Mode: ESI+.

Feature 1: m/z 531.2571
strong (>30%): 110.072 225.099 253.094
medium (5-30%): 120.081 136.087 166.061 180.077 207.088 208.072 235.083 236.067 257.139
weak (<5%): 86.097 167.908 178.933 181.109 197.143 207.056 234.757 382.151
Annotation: Ion formula probably C25H35N6O7+. Likely class: Polypeptides. Estimated probability 0.85. CE 40.

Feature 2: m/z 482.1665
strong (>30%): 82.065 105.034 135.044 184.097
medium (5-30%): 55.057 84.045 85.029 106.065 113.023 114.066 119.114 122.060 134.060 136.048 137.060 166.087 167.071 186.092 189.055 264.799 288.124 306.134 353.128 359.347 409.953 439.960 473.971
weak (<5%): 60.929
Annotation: C22H28NO11+; most likely C22H27NO11 as [M+H]+. No structure assigned. This scan alone may not settle the call. Estimated probability 0.78. CE 40.

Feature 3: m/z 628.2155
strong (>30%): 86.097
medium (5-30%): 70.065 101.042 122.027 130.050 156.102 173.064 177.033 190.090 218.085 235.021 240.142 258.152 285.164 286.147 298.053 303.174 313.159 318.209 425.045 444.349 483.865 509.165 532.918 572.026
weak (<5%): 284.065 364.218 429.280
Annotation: Formula candidates: C31H38N3O7S2+ (score 0.11, explains 97%). Fragments with one fitting formula: 156.102 C8H14NO2+, 130.050 C5H8NO3+, 86.097 C5H12N+, 70.065 C4H8N+. Possible markers: 86.097 (leucine or isoleucine immonium). CE 40.

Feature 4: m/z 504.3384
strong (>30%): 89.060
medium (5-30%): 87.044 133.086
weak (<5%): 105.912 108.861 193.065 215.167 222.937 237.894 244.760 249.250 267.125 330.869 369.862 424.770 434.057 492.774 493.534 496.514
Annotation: Fragments with one fitting formula: 133.086 C6H13O3+, 89.060 C4H9O2+, 87.044 C4H7O2+. Possible markers: 133.086 (polyethylene glycol unit), 89.060 (polyethylene glycol unit). CE 50.

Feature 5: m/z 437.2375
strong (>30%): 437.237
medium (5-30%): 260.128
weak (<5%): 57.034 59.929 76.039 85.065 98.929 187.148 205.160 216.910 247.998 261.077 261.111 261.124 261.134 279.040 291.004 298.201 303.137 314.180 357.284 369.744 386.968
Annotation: Ion formula probably C18H38NaO10+. This ion alone may not settle the call. CE 30.

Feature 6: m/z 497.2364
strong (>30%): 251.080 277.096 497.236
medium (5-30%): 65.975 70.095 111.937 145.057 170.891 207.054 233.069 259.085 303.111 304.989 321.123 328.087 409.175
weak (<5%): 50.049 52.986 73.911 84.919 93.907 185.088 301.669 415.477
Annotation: Ion formula probably C20H42KO11+. This ion alone may not settle the call. Some main peaks are unassigned, so the spectrum may be mixed. CE 40.

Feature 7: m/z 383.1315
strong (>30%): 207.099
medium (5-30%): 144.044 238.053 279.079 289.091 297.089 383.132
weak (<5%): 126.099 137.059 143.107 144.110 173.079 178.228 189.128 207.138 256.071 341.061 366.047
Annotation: C16H24NaO9+; most likely C16H24O9 as [M+Na]+. No structure assigned. This scan alone may not settle the call. Estimated probability 0.92. CE 30.
Possible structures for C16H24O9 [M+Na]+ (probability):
- CC(=CC1C(C(=O)OC2OC(C(=O)O)C(O)C(O)C2O)C1(C)C)CO (0.11)
- not listed (0.89)

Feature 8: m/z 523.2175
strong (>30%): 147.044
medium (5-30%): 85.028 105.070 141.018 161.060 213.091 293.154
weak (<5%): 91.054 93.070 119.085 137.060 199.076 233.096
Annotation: C26H35O11+; most likely C26H34O11 as [M+H]+. No structure assigned. Estimated probability 0.81. CE 50.

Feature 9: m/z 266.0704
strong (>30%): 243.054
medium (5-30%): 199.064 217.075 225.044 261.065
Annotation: Reads as metal adduct ion. Estimated probability 0.73. CE 20.

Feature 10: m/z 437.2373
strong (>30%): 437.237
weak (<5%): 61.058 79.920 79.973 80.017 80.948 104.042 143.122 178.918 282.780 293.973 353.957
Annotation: Ion formula probably C18H38NaO10+. This ion alone may not settle the call. CE 40.

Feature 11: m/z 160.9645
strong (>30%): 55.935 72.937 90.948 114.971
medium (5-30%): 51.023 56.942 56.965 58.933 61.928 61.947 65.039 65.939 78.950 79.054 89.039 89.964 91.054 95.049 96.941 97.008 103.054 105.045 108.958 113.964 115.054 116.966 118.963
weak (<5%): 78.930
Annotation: Reads as inorganic or metal-containing ion. Estimated probability 0.80. CE 80.

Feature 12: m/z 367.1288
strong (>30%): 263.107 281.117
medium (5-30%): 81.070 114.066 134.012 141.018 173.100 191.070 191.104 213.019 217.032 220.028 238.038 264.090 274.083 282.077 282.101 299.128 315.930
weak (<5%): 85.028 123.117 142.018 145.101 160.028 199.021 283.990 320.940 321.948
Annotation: Formula candidates: C12H23N4O7S+ (score 0.19, explains 76%). Fragments with one fitting formula: 114.066 C4H8N3O+, 81.070 C6H9+. CE 30.

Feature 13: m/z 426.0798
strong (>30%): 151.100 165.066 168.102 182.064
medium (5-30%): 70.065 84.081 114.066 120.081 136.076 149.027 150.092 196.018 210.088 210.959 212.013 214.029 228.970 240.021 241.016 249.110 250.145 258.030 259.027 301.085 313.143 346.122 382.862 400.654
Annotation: C17H20N3O6S2+; most likely C17H19N3O6S2 as [M+H]+. No structure assigned. This scan alone may not settle the call. Estimated probability 0.75. CE 40.

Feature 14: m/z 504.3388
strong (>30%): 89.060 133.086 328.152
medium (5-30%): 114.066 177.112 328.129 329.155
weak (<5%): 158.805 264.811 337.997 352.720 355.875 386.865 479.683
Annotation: Fragments with one fitting formula: 133.086 C6H13O3+, 114.066 C4H8N3O+, 89.060 C4H9O2+. Possible markers: 133.086 (polyethylene glycol unit), 89.060 (polyethylene glycol unit). CE 30.

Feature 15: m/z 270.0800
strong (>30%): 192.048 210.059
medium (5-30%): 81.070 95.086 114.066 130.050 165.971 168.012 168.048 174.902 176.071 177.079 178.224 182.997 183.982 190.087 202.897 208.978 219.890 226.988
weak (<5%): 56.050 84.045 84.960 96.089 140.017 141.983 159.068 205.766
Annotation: Ion formula probably C12H16NO4S+. Estimated probability 0.65. CE 40.

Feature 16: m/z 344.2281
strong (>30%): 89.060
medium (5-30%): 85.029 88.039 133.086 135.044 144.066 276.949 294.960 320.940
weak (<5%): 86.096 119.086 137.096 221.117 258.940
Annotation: Likely heptaethylene glycol, OCCOCCOCCOCCOCCOCCOCCO (C14H30O8, [M+NH4]+). Likely class: Organooxygen compounds. Estimated probability 0.90. CE 40.
Possible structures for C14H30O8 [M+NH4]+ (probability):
- heptaethylene glycol, OCCOCCOCCOCCOCCOCCOCCO (0.90)
- not listed (0.10)

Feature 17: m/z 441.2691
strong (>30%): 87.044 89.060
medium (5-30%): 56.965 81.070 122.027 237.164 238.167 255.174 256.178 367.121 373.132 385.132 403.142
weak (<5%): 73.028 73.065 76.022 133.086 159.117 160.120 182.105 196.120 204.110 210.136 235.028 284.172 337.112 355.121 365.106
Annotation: Ion formula probably C20H41O10+. This ion alone may not settle the call. Estimated probability 0.62. CE 50.

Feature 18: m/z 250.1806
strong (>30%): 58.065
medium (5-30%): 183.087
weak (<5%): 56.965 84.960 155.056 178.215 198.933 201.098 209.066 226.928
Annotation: The ion is C15H24NO2+. This scan alone may not settle the call. Estimated probability 0.90. CE 40.
Possible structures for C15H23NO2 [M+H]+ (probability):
- N,O-Desmethyltramadol, CN(C)CC1CCCCC1(O)c1cccc(O)c1 (0.31)
- COc1cccc(C2(O)CCCC2CN(C)C)c1 (0.03)
- not listed (0.66)

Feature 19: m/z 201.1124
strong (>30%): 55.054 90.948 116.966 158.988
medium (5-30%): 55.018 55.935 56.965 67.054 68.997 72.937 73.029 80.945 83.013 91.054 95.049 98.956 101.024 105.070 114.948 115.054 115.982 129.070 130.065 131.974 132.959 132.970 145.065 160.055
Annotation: Ion formula probably C10H17O4+. Some main peaks are unassigned, so the spectrum may be mixed. CE 60.

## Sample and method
Source given for the study: Homo sapiens
Project: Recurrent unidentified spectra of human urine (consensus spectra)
